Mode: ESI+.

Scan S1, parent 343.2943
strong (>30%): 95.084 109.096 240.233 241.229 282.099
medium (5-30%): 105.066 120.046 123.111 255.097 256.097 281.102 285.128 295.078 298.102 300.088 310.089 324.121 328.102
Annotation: Ion formula probably C19H39N2O3+. Much of the strong signal is not assigned to this ion. Eluted at 957 s.

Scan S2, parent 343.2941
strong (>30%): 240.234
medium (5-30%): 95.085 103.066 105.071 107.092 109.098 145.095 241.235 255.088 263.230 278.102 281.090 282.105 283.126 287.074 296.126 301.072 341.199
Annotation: Ion formula probably C19H39N2O3+. Eluted at 959 s.

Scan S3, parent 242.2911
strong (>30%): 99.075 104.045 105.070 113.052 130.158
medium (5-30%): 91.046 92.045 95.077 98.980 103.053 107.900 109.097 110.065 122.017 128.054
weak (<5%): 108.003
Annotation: Not annotated. Eluted at 962 s.

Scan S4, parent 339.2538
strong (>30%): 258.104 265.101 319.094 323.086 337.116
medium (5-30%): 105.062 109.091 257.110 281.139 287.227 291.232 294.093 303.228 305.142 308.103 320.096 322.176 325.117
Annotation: Ion formula probably C20H35O4+. This scan alone may not settle the call. Much of the strong signal is not assigned to this ion. Eluted at 964 s.

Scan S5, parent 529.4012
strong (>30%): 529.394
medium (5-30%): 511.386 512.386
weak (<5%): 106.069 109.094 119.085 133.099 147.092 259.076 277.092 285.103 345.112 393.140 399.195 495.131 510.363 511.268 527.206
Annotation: Ion formula probably C32H53N2O4+. Eluted at 976 s.

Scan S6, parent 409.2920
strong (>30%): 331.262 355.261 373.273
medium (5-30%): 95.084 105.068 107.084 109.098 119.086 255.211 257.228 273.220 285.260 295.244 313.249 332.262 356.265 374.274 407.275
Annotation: Ion formula probably C24H41O5+. Another ion of the same compound would help confirm this. Eluted at 987 s.
Assigned peaks: 105.068: C8H9+ | 119.086: C9H11+ | 273.220: C19H29O+ | 313.249: C22H33O+ | 331.262: C22H35O2+ | 355.261: C24H35O2+ | 373.273: C24H37O3+

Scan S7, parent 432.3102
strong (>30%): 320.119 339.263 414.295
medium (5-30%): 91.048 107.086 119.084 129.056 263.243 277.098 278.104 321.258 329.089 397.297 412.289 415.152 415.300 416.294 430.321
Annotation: Ion formula C26H42NO4+; adduct and structure open. Eluted at 1012 s.

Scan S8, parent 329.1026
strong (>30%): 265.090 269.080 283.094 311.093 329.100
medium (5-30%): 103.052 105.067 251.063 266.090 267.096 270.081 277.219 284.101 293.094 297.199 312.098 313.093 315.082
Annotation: Likely formula C18H16O6 ([M+H]+, ion C18H17O6+). Eluted at 1024 s.

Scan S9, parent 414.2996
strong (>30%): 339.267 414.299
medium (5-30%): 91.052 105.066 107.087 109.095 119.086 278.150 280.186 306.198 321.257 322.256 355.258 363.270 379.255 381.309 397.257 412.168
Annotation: Ion formula probably C26H40NO3+. Possibly formed in the source. Eluted at 1041 s.

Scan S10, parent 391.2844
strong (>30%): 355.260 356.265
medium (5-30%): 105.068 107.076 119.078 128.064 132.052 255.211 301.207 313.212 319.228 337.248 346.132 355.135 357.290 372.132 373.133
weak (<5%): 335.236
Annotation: Likely formula C24H38O4 ([M+H]+, ion C24H39O4+). Likely class: Steroids and steroid derivatives. Eluted at 1053 s.
Assigned peaks: 255.211: C19H27+ | 319.228: C20H31O3+ | 355.260: C24H35O2+
Chance of each structure: 8% cholic acid, CC(CCC(=O)O)C1CCC2C3C(O)CC4CC(O)CCC4(C)C3CC(O)C12C as [M+H-H2O]+ | 5% 3a,7k-chenodeoxy-cholic-acid, CC(CCC(=O)O)C1CCC2C3C(=O)CC4CC(O)CCC4(C)C3CCC12C as [M+H]+ | 87% not listed

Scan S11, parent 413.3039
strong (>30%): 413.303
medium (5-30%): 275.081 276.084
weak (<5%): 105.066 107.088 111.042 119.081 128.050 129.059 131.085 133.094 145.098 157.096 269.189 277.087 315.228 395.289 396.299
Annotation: Ion formula probably C27H41O3+. This spectrum alone may not be enough to confirm it. Eluted at 1066 s.

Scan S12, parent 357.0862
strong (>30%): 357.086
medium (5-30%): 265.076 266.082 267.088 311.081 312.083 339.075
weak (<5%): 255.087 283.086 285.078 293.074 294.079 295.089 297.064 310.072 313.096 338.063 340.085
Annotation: Likely metal adduct ion. Eluted at 1073 s.

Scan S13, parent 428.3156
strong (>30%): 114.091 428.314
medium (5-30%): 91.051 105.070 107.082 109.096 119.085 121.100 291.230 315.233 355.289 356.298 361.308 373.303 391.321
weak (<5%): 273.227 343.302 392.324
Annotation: Likely formula C27H41NO3 ([M+H]+, ion C27H42NO3+). Eluted at 1091 s.

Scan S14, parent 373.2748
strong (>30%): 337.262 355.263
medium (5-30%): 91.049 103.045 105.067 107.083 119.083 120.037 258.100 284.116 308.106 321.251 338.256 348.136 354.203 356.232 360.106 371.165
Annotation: Ion formula probably C24H37O3+. Much of the strong signal is not assigned to this ion. Eluted at 1096 s.

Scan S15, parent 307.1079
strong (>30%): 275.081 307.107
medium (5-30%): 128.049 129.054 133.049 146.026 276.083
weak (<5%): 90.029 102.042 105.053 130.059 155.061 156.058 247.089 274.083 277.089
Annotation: Likely formula C18H14N2O3 ([M+H]+, ion C18H15N2O3+). Eluted at 1098 s.
Assigned peaks: 128.049: C9H6N+ | 129.054: C6H9O3+ | 275.081: C17H11N2O2+ | 307.107: C18H15N2O3+ precursor

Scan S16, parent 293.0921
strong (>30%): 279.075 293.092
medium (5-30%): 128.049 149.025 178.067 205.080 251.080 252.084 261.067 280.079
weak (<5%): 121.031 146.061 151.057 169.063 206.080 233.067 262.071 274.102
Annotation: Mass differences fit C2H2O to 251.080. Fragments with one fitting formula: 128.049 C9H6N+. Eluted at 1107 s.

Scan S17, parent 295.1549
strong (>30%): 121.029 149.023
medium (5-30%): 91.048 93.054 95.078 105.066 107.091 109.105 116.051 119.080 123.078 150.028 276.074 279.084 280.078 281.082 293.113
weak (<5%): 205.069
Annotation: Likely formula C16H22O5 ([M+H]+, ion C16H23O5+). Likely class: Benzene and substituted derivatives. Eluted at 1114 s.
Assigned peaks: 93.054: C3H9O3+ | 121.029: C7H5O2+ | 149.023: C8H5O3+
Chance of each structure for C16H22O5 [M+H]+: 15% Mono(2-ethyl-5-hydroxyhexyl)phthalate, CCC(CCC(C)O)COC(=O)c1ccccc1C(=O)O | 5% 2-(2-ethyl-6-hydroxyhexoxy)carbonylbenzoic acid, CCC(CCCCO)COC(=O)c1ccccc1C(=O)O | 3% CCCOC(=O)c1ccccc1C(=O)OCC(CC)CO (in silico) | 77% not listed

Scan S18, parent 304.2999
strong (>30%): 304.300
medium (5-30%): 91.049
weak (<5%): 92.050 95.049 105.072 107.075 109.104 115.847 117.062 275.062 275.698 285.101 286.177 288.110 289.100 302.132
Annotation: Ion formula probably C21H38N+. This scan alone may not settle the call. Eluted at 1119 s.

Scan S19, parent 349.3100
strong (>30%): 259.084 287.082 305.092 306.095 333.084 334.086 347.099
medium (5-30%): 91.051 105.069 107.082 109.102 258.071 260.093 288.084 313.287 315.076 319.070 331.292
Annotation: Ion formula probably C23H41O2+. This scan alone may not settle the call. Much of the strong signal is not assigned to this ion. Eluted at 1137 s.

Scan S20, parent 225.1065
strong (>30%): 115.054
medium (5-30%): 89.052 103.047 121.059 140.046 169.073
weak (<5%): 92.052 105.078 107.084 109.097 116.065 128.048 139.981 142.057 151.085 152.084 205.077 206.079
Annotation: Formula candidates: C11H17N2OS+, score 0.12. Eluted at 1147 s.

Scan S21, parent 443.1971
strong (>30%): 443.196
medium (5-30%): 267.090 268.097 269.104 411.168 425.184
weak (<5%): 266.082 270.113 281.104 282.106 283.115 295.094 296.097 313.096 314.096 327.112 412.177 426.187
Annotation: Mass differences fit H2O to 425.184, CH4O to 411.168. Eluted at 1155 s.

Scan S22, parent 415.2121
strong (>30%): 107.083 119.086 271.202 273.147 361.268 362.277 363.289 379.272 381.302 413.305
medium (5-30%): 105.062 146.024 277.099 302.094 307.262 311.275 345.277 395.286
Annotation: Ion formula probably C24H31O6+. Much of the strong signal is not assigned to this ion. Eluted at 1162 s.

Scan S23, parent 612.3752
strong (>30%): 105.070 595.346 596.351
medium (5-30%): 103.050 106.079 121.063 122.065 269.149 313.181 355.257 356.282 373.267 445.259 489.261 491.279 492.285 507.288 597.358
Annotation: Mass differences fit NH3 to 595.346. Fragments with one fitting formula: 105.070 C8H9+. Eluted at 1180 s.

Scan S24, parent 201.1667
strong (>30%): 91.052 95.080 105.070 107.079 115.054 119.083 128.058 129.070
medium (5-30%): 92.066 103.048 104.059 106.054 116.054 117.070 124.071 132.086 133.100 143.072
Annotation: Unassigned. Eluted at 1183 s.

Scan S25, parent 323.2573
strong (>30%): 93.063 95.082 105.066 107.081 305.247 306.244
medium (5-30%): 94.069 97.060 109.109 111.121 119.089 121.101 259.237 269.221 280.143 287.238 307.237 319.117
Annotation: Ion formula C20H35O3+; adduct and structure open. Much of the strong signal is not assigned to this ion. Eluted at 1189 s.

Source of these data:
Source: Streptomyces
Acquired on: micrOTOF-Q II
Extract: ethyl acetate
Insecticidal activity class: C
Material: bacterial culture extract
Method: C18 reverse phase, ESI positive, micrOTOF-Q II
Medium: A1 liquid medium
Setting: deep sea
Dataset: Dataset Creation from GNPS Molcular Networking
Tags: Marine, Bacteria
